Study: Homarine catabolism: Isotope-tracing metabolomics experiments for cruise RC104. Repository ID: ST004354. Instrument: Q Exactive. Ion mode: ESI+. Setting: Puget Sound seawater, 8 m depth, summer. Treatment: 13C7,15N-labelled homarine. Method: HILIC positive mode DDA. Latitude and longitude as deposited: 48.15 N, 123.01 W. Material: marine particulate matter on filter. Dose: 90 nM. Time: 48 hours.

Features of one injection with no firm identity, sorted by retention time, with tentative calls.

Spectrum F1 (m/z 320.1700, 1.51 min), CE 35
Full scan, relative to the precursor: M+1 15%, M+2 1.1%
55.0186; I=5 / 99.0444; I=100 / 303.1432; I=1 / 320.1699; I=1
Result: [M+NH4]+ of C14H22O7, probably Tetraethylene glycol diacrylate, C=CC(=O)OCCOCCOCCOCCOC(=O)C=C.
Structure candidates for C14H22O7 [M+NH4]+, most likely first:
- Tetraethylene glycol diacrylate, C=CC(=O)OCCOCCOCCOCCOC(=O)C=C, p=74%
- none of these, p=26%
Fragment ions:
- m/z 320.1699 C14H26NO7+ (precursor)
- m/z 99.0444 C5H7O2+ from *CCOC(=O)C=C
- m/z 55.0186 C3H3O+

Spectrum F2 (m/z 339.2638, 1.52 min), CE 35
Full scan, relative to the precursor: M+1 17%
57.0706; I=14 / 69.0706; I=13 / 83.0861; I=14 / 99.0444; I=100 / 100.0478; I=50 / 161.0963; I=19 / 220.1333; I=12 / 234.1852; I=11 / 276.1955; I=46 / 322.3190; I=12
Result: Small ions: 99.0444 C5H7O2+, 83.0861 C6H11+. Formula: undetermined. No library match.

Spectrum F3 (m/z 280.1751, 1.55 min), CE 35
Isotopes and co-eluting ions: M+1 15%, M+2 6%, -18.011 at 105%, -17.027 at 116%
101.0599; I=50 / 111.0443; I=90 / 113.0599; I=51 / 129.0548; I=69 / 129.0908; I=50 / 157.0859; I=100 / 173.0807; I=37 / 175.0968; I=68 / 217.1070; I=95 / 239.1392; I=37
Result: C12H26NO6+; most likely C12H22O6 as [M+NH4]+. No structure assigned.
Structure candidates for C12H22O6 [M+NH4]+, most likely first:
- CCOC(=O)CCCCC(=O)OCCOCCO (in silico), p=18%
- none of these, p=82%
Fragment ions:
- m/z 217.1070 C10H17O5+ (loss of C2H9NO)
- m/z 175.0968 C8H15O4+
- m/z 129.0908 C7H13O2+
- m/z 129.0548 C6H9O3+
- m/z 113.0599 C6H9O2+
- m/z 111.0443 C6H7O2+
- m/z 101.0599 C5H9O2+

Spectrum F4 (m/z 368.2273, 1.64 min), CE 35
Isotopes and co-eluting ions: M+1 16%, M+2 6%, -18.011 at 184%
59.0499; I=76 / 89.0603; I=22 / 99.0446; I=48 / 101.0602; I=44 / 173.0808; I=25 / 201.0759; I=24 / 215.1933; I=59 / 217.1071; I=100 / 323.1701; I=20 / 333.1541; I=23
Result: Mass differences fit C2H7N to 323.1701. Small ions: 101.0602 C5H9O2+, 99.0446 C5H7O2+, 89.0603 C4H9O2+. Formula: undetermined. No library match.

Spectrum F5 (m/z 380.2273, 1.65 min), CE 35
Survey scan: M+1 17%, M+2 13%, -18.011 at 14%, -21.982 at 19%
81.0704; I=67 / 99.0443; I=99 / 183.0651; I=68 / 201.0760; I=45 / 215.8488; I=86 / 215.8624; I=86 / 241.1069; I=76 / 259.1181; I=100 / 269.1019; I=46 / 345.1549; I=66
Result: The ion is C17H34NO8+. This scan alone may not settle the call. Much of the strong signal is not assigned to this ion.

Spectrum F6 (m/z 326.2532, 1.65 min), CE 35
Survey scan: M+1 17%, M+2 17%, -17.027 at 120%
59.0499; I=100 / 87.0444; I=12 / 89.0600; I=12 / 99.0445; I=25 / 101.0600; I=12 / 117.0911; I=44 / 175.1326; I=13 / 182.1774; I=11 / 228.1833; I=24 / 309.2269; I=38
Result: [M+NH4]+ of C15H32O6; best candidate, uncertain: PPG (5), CC(O)COC(C)COC(C)COC(C)COC(C)CO.
Structure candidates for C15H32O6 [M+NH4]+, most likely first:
- PPG (5), CC(O)COC(C)COC(C)COC(C)COC(C)CO, p=66%
- OCCCOCCCOCCCOCCCOCCCO, p=9%
- CC(O)COCC(C)OC(C)COCC(C)OC(C)CO, p=3%
- none of these, p=22%
Fragment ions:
- m/z 309.2269 C15H33O6+ (loss of NH3)
- m/z 175.1326 C9H19O3+
- m/z 117.0911 C6H13O2+
- m/z 101.0600 C5H9O2+
- m/z 99.0445 C5H7O2+
- m/z 89.0600 C4H9O2+
- m/z 87.0444 C4H7O2+
- m/z 59.0499 C3H7O+

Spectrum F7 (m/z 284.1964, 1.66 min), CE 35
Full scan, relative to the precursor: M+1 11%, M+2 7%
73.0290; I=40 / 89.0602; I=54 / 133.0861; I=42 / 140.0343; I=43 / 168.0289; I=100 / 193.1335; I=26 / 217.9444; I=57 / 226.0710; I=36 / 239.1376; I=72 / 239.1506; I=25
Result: Ion formula probably C14H26N3O3+. This scan alone may not settle the call.

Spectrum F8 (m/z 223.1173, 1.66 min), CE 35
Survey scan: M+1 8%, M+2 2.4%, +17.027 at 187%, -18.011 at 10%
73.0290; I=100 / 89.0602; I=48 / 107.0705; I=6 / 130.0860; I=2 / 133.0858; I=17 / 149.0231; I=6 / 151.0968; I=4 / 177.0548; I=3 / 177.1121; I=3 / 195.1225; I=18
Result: [M+H]+ of C9H18O6, probably 2-[2-[2-(2-hydroxyethoxy)ethoxy]ethoxy]ethyl formate, O=COCCOCCOCCOCCO.
Structure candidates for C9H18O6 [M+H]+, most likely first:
- 2-[2-[2-(2-hydroxyethoxy)ethoxy]ethoxy]ethyl formate, O=COCCOCCOCCOCCO, p=76%
- none of these, p=24%
Fragment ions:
- m/z 195.1225 C8H19O5+ (loss of CO)
- m/z 133.0858 C6H13O3+ from *CCOCCOCCO
- m/z 107.0705 C4H11O3+
- m/z 89.0602 C4H9O2+ from *CCOCCO
- m/z 73.0290 C3H5O2+

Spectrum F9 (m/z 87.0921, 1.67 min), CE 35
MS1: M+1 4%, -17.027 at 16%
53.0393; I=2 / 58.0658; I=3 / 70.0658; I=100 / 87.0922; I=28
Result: C4H11N2+; most likely C4H10N2 as [M+H]+. No structure assigned.
Structure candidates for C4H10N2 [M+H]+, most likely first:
- 2-methylprop-1-ene-1,1-diamine, CC(C)=C(N)N, p=11%
- 1-imino-2-methylpropan-2-amine, CC(C)(N)C=N, p=4%
- but-3-ene-1,1-diamine, C=CCC(N)N, p=4%
- 2-(methylideneamino)propan-2-amine, C=NC(C)(C)N, p=4%
- pyrrolidin-3-amine, NC1CCNC1, p=3%
- none of these, p=74%
Fragment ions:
- m/z 87.0922 C4H11N2+ (precursor)
- m/z 70.0658 C4H8N+ (loss of NH3)

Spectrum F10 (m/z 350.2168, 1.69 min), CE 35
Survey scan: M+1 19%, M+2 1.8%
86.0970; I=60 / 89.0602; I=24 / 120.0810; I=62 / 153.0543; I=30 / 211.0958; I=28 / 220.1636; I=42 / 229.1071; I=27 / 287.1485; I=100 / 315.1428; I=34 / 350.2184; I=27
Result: Small ions: 120.0810 C8H10N+, 89.0602 C4H9O2+, 86.0970 C5H12N+. Formula: undetermined. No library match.

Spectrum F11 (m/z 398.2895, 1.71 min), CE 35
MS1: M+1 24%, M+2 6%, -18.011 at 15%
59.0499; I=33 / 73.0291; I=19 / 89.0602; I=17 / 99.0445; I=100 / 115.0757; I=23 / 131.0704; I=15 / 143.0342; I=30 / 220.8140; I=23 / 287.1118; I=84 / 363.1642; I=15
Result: Ion formula probably C22H40NO5+.
Fragment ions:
- m/z 143.0342 C6H7O4+
- m/z 131.0704 C6H11O3+
- m/z 115.0757 C6H11O2+
- m/z 99.0445 C5H7O2+
- m/z 73.0291 C3H5O2+
- m/z 59.0499 C3H7O+

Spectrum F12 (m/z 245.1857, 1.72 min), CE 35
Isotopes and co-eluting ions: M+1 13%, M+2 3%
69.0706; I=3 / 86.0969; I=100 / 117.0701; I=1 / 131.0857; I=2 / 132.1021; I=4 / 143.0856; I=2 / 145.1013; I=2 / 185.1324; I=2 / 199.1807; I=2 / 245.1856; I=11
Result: [M+H]+ of C12H24N2O3; a weak lead is H-Leu-Ile-OH, CCC(C)C(NC(=O)C(N)CC(C)C)C(=O)O or something close to it.
Structure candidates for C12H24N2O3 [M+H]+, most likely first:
- Isoleucylisoleucine, CCC(C)C(N)C(=O)NC(C(=O)O)C(C)CC, p=6%
- Leucylleucine, CC(C)CC(N)C(=O)NC(CC(C)C)C(=O)O, p=5%
- H-Leu-Ile-OH, CCC(C)C(NC(=O)C(N)CC(C)C)C(=O)O, p=5%
- H-Ile-Leu-OH, CCC(C)C(N)C(=O)NC(CC(C)C)C(=O)O, p=4%
- none of these, p=80%
Fragment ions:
- m/z 245.1856 C12H25N2O3+ (precursor)
- m/z 86.0969 C5H12N+

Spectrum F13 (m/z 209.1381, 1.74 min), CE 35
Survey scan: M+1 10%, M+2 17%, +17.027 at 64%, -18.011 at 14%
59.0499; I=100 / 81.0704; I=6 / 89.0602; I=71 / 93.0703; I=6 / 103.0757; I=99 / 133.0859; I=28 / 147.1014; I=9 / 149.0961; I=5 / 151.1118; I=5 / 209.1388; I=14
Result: [M+H]+ of C9H20O5, probably COCCOCCOCCOCCO.
Structure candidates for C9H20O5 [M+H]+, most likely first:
- COCCOCCOCCOCCO, p=81%
- none of these, p=19%
Fragment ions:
- m/z 209.1388 C9H21O5+ (precursor)
- m/z 147.1014 C7H15O3+ from *CCOCCOCCOC
- m/z 133.0859 C6H13O3+ (loss of C3H8O2)
- m/z 103.0757 C5H11O2+ from *CCOCCOC
- m/z 93.0703 C7H9+
- m/z 89.0602 C4H9O2+
- m/z 81.0704 C6H9+
- m/z 59.0499 C3H7O+

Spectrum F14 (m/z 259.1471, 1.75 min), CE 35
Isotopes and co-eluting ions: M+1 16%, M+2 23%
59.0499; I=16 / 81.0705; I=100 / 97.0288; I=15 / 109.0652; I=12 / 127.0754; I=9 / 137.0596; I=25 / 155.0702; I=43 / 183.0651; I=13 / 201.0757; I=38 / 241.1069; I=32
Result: Small ions: 127.0754 C7H11O2+, 109.0652 C7H9O+, 97.0288 C5H5O2+, 81.0705 C6H9+. Formula: undetermined. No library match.

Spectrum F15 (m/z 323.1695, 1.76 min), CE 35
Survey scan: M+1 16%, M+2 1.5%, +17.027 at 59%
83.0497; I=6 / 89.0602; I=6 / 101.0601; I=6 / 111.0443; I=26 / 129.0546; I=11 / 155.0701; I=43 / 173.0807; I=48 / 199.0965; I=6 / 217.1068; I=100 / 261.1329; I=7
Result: [M+H]+ of C14H26O8, probably bis[2-(2-hydroxyethoxy)ethyl] hexanedioate, O=C(CCCCC(=O)OCCOCCO)OCCOCCO. Class: Fatty Acyls.
Structure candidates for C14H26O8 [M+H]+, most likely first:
- bis[2-(2-hydroxyethoxy)ethyl] hexanedioate, O=C(CCCCC(=O)OCCOCCO)OCCOCCO, p=73%
- none of these, p=27%
Fragment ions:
- m/z 261.1329 C12H21O6+ from *CCOC(=O)CCCCC(=O)OCCOCCO
- m/z 217.1068 C10H17O5+ from *C(=O)CCCCC(=O)OCCOCCO
- m/z 173.0807 C8H13O4+
- m/z 155.0701 C8H11O3+
- m/z 129.0546 C6H9O3+
- m/z 111.0443 C6H7O2+
- m/z 101.0601 C5H9O2+
- m/z 89.0602 C4H9O2+ from *CCOCCO
- m/z 83.0497 C5H7O+
